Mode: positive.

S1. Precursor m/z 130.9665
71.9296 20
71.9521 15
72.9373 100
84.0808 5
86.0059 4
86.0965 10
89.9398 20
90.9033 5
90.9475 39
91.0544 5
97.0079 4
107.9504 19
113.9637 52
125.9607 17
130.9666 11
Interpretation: Likely inorganic or metal-containing ion. RT 155 s.

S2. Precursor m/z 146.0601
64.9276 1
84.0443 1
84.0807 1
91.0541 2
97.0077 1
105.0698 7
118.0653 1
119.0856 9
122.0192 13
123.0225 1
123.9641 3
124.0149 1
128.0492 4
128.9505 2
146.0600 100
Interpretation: Ion formula C9H8NO+; adduct and structure open. RT 156 s.

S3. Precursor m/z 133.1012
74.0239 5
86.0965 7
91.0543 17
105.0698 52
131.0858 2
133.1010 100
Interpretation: Neutral losses: C2H4 to 105.0698, C3H6 to 91.0543. Low-mass fragments fit 105.0698 C8H9+, 91.0543 C7H7+. RT 157 s.

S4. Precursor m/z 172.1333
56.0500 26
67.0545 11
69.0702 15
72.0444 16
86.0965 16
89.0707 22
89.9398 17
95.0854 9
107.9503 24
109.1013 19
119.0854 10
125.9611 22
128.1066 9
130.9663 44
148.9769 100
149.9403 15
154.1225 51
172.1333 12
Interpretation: Ion formula C9H18NO2+; adduct and structure open. Much of the strong signal is not assigned to this ion. RT 158 s.

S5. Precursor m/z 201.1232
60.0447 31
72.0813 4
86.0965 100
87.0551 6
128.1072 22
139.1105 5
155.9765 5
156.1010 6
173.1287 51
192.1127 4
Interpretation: Ion C9H17N2O3+, likely [M+H]+ of C9H16N2O3; structure open. RT 158 s.
Structure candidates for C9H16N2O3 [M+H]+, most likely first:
  22% Cyclo-(Ile-Ser), CCC(C)C1NC(=O)C(CO)NC1=O
  19% CC(C)CC1N=C(O)C(CO)N=C1O
  59% none of these
Peaks:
  173.1287: C8H17N2O2+ (loss of CO)
  156.1010: C8H14NO2+ (loss of CH3NO)
  128.1072: C7H14NO+ (loss of C2H3NO2)
  87.0551: C3H7N2O+
  86.0965: C5H12N+
  72.0813: C4H10N+
  60.0447: C2H6NO+

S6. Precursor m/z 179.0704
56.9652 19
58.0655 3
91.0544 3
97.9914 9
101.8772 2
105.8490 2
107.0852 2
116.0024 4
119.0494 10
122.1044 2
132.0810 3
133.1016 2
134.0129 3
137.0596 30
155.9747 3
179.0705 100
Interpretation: Ion C10H11O3+, likely [M+H]+ of C10H10O3; structure open. RT 160 s.
Peaks:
  179.0705: C10H11O3+ precursor
  137.0596: C8H9O2+ (loss of C2H2O)
  119.0494: C8H7O+ (loss of C2H4O2)
  107.0852: C8H11+ (loss of C2O3)
  91.0544: C7H7+ (loss of C3H4O3)

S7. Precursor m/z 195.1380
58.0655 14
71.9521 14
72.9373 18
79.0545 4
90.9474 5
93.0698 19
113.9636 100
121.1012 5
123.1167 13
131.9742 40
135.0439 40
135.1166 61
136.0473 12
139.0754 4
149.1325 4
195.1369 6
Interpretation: Ion C12H19O2+, likely [M+H]+ of C12H18O2; structure open. Much of the strong signal is not assigned to this ion. RT 160 s.

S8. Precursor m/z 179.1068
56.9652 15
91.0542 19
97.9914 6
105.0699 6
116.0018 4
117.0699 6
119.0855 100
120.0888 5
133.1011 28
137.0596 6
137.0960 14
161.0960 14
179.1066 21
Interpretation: Ion C11H15O2+, likely [M+H]+ of C11H14O2; structure open. RT 163 s.
Peaks:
  179.1066: C11H15O2+ precursor
  161.0960: C11H13O+ (loss of H2O)
  137.0960: C9H13O+ (loss of C2H2O)
  137.0596: C8H9O2+ (loss of C3H6)
  133.1011: C10H13+ (loss of CH2O2)
  119.0855: C9H11+ (loss of C2H4O2)
  117.0699: C9H9+ (loss of C2H6O2)
  105.0699: C8H9+ (loss of C3H6O2)
  91.0542: C7H7+ (loss of C4H8O2)

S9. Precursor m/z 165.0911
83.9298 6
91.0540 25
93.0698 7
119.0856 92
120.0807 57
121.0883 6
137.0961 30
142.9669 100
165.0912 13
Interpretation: Neutral losses: CO to 137.0961, CH2O2 to 119.0856. Low-mass fragments fit 137.0961 C9H13O+, 120.0807 C8H10N+, 119.0856 C9H11+, 93.0698 C7H9+, 91.0540 C7H7+. RT 163 s.

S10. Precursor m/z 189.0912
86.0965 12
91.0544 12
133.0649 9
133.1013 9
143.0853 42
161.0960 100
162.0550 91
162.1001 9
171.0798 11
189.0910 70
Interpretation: Neutral losses: H2O to 171.0798, CO to 161.0960, CH2O2 to 143.0853. Low-mass fragments fit 143.0853 C11H11+, 133.1013 C10H13+, 91.0544 C7H7+, 86.0965 C5H12N+. RT 164 s.

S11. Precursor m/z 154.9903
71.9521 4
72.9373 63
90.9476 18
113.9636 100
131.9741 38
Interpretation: Likely inorganic or metal-containing ion. RT 164 s.

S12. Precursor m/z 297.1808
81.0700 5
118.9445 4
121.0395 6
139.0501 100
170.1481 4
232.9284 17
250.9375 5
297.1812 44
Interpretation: Ion C15H25N2O4+, likely [M+H]+ of C15H24N2O4; structure open. A better scan would help confirm this. RT 167 s.
Structure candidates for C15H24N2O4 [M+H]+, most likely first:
  10% CCOC(=O)c1cnn(C)c1COC1CCCC(OC)C1
  90% none of these
Peaks:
  297.1812: C15H25N2O4+ precursor
  139.0501: C6H7N2O2+
  121.0395: C6H5N2O+
  81.0700: C6H9+

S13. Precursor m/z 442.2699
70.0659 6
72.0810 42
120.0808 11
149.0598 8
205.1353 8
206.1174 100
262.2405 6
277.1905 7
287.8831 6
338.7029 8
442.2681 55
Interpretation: Ion C25H36N3O4+, likely [M+H]+ of C25H35N3O4; structure open. RT 167 s.
Peaks:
  442.2681: C25H36N3O4+ precursor
  277.1905: C16H25N2O2+
  206.1174: C12H16NO2+
  149.0598: C9H9O2+
  120.0808: C8H10N+
  72.0810: C4H10N+
  70.0659: C4H8N+

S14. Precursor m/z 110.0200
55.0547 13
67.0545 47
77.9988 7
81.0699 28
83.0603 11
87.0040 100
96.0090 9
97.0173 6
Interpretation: Probably not a sample metabolite as such: magnesium adduct ion, MgC2H4N3O+. A better scan would help confirm this. RT 171 s.

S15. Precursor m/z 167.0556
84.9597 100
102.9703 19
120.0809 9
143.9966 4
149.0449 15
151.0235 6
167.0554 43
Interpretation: Neutral losses: H2O to 149.0449. RT 173 s.

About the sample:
Species: Rattus
Instrument: Q Exactive
Study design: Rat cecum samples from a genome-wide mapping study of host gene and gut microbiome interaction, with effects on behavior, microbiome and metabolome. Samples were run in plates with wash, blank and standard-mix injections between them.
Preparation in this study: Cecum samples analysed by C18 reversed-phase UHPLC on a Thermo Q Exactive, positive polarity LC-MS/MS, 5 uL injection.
Material: cecum
Method: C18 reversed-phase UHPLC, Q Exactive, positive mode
Dataset: SEED - Rat Cecum
MassIVE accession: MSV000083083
